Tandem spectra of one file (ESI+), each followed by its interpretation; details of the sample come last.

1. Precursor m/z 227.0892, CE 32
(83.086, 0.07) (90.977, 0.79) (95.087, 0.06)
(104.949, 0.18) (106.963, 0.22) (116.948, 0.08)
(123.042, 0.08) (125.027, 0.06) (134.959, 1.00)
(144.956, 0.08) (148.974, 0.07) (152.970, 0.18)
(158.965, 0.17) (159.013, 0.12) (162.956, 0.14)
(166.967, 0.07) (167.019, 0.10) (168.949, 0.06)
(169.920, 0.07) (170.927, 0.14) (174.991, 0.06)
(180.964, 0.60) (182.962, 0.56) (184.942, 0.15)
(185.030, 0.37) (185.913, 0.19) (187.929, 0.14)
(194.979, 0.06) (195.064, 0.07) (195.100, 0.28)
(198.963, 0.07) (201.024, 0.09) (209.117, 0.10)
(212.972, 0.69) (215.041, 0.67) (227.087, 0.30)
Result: Likely inorganic or metal-containing ion. The spectrum may be mixed. Eluted at 1020 s.

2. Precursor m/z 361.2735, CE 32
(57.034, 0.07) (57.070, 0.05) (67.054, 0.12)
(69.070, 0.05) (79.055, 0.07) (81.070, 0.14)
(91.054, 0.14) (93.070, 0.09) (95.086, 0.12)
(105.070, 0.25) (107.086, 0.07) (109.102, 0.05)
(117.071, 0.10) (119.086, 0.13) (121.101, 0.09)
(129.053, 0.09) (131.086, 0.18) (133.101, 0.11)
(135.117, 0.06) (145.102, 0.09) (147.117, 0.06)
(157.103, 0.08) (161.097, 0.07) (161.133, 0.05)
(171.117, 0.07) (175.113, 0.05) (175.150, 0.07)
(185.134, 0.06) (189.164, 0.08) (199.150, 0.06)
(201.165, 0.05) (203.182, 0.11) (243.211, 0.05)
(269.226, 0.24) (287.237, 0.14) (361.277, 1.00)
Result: Low-mass fragments fit 171.117 C13H15+, 161.133 C12H17+, 147.117 C11H15+, 145.102 C11H13+, 135.117 C10H15+, 133.101 C10H13+, 131.086 C10H11+, 121.101 C9H13+, 119.086 C9H11+, 107.086 C8H11+, 105.070 C8H9+, 95.086 C7H11+, 93.070 C7H9+, 91.054 C7H7+, 81.070 C6H9+, 79.055 C6H7+, 69.070 C5H9+, 67.054 C5H7+, 57.070 C4H9+, 57.034 C3H5O+. Eluted at 1021 s.

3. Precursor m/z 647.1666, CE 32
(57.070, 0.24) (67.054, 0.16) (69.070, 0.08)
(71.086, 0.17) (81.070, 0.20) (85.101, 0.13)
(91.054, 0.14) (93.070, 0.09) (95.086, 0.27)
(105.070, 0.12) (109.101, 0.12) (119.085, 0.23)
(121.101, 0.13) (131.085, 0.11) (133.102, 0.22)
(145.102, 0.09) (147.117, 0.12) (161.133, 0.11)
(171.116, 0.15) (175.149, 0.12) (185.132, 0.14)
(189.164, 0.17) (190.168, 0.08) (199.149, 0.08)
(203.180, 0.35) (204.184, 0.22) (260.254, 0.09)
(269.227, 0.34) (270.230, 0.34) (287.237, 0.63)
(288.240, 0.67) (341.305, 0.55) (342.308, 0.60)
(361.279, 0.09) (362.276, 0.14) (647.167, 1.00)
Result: Low-mass fragments fit 171.116 C13H15+, 161.133 C12H17+, 147.117 C11H15+, 133.102 C10H13+, 121.101 C9H13+, 119.085 C9H11+, 109.101 C8H13+, 105.070 C8H9+, 95.086 C7H11+, 93.070 C7H9+, 91.054 C7H7+, 85.101 C6H13+, 81.070 C6H9+, 71.086 C5H11+, 69.070 C5H9+, 67.054 C5H7+, 57.070 C4H9+. The spectrum may be mixed. Eluted at 1020 s.

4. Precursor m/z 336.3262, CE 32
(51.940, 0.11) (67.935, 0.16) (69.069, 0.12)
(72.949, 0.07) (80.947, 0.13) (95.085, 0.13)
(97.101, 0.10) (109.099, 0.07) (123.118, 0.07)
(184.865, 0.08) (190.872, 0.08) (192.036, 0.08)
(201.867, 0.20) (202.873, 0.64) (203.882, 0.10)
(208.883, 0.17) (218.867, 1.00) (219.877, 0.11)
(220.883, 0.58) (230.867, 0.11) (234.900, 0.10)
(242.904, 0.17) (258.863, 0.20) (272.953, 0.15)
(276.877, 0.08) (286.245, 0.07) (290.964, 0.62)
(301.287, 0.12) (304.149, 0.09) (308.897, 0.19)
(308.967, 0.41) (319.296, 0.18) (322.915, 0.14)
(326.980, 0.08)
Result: Ion formula C22H42NO+; adduct and structure open. This scan alone may not settle the call. Much of the strong signal is not assigned to this ion. The spectrum may be mixed. Eluted at 1010 s.

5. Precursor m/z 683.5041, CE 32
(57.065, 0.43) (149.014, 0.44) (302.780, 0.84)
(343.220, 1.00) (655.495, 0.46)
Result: Ion formula probably C41H72KO5+. Another ion of the same compound would help confirm this. Eluted at 1020 s.

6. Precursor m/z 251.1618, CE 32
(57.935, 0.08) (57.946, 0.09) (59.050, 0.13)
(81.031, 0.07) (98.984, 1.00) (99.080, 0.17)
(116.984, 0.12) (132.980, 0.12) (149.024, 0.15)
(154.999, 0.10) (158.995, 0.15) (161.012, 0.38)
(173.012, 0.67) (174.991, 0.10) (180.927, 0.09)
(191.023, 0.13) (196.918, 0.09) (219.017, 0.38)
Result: Low-mass fragments fit 99.080 C6H11O+, 59.050 C3H7O+. The spectrum may be mixed. Eluted at 1012 s.

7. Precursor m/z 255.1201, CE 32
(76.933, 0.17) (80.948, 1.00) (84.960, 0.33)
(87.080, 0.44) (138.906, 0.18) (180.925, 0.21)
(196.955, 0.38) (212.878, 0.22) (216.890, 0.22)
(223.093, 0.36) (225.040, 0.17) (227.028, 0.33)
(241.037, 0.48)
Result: Neutral losses: CH4O to 223.093. Low-mass fragments fit 87.080 C5H11O+. The spectrum may be mixed. Eluted at 1007 s.

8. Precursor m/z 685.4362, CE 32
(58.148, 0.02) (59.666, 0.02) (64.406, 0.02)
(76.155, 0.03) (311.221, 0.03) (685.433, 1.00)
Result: Ion formula C42H63NaO4P+; adduct and structure open. Another ion of the same compound would help confirm this. Eluted at 1012 s.

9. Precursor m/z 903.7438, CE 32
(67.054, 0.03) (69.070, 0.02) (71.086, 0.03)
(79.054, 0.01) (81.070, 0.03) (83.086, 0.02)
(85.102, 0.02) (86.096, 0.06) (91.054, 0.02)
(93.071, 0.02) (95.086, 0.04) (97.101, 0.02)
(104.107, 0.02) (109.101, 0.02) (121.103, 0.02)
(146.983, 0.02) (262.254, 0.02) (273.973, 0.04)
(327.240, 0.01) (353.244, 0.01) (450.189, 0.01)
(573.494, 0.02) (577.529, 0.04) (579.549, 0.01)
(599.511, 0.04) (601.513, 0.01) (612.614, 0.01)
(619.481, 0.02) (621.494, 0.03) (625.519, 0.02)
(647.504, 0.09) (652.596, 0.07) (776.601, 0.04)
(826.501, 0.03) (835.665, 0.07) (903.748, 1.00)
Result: Low-mass fragments fit 109.101 C8H13+, 104.107 C5H14NO+, 97.101 C7H13+, 95.086 C7H11+, 91.054 C7H7+, 86.096 C5H12N+, 85.102 C6H13+, 83.086 C6H11+, 81.070 C6H9+, 79.054 C6H7+, 71.086 C5H11+, 69.070 C5H9+, 67.054 C5H7+. Eluted at 1017 s.

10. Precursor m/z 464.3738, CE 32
(71.086, 0.03) (74.097, 1.00) [C4H12N+] (80.948, 0.03)
(100.112, 0.04) [C6H14N+] (149.023, 0.04) [C8H5O3+] (207.132, 0.03)
(247.876, 0.03) (408.171, 0.03)
Result: Ion formula probably C28H50NO4+. Eluted at 1013 s.

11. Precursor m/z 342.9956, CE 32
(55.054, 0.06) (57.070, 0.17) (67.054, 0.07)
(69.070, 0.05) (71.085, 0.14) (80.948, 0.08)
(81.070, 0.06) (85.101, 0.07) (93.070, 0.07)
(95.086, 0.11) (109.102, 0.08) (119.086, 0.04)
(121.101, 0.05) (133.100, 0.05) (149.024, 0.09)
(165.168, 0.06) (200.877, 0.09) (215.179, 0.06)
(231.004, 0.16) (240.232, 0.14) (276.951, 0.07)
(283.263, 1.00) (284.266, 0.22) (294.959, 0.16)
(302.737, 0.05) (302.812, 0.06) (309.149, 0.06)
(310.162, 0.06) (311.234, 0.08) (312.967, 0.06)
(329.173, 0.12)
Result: Low-mass fragments fit 121.101 C9H13+, 109.102 C8H13+, 95.086 C7H11+, 93.070 C7H9+, 85.101 C6H13+, 81.070 C6H9+, 71.085 C5H11+, 57.070 C4H9+, 55.054 C4H7+. The spectrum may be mixed. Eluted at 1012 s.

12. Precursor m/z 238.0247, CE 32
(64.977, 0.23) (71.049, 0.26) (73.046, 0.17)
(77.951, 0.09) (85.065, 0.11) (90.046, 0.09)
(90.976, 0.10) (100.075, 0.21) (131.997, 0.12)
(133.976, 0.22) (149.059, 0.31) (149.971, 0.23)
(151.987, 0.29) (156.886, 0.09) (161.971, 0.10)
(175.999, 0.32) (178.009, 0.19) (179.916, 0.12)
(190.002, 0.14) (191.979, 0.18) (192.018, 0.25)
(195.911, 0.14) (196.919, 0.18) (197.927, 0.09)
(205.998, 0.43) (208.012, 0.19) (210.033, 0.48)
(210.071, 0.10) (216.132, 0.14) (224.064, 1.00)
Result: Neutral losses: CH4O to 205.998. The spectrum may be mixed. Eluted at 1019 s.

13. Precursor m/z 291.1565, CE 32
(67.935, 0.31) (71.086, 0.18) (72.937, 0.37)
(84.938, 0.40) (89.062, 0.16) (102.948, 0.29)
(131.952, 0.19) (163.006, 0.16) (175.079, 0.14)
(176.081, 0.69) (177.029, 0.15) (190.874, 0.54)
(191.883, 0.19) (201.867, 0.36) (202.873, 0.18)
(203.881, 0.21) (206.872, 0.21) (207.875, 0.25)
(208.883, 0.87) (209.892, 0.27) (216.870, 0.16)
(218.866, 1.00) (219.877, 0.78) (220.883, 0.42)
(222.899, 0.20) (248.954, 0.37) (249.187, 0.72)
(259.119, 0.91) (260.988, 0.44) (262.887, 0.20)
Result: Likely inorganic or metal-containing ion. Eluted at 1018 s.

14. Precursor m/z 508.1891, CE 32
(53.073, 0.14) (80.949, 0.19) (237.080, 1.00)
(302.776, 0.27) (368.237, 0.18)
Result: No confident match or formula. Eluted at 1019 s.

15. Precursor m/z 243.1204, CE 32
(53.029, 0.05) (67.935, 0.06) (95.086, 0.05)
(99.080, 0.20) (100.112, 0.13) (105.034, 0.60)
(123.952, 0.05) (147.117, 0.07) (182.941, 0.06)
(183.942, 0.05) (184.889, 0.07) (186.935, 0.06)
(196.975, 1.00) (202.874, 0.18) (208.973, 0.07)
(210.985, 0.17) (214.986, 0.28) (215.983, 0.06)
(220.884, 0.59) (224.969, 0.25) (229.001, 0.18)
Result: Low-mass fragments fit 100.112 C6H14N+, 99.080 C6H11O+. The spectrum may be mixed. Eluted at 1011 s.

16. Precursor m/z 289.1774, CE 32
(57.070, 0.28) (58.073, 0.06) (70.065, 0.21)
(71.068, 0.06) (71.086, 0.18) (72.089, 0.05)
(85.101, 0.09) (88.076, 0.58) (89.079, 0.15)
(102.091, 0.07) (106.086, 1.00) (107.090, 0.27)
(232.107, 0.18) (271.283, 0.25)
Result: Low-mass fragments fit 106.086 C4H12NO2+, 102.091 C5H12NO+, 88.076 C4H10NO+, 85.101 C6H13+, 71.086 C5H11+, 70.065 C4H8N+, 57.070 C4H9+. The spectrum may be mixed. Eluted at 1011 s.

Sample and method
MS platform: Thermo Q Exactive HF-X Orbitrap
Study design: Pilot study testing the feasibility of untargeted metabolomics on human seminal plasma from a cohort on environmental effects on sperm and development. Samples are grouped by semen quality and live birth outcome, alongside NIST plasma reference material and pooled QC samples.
Run type: pooled QC
Sample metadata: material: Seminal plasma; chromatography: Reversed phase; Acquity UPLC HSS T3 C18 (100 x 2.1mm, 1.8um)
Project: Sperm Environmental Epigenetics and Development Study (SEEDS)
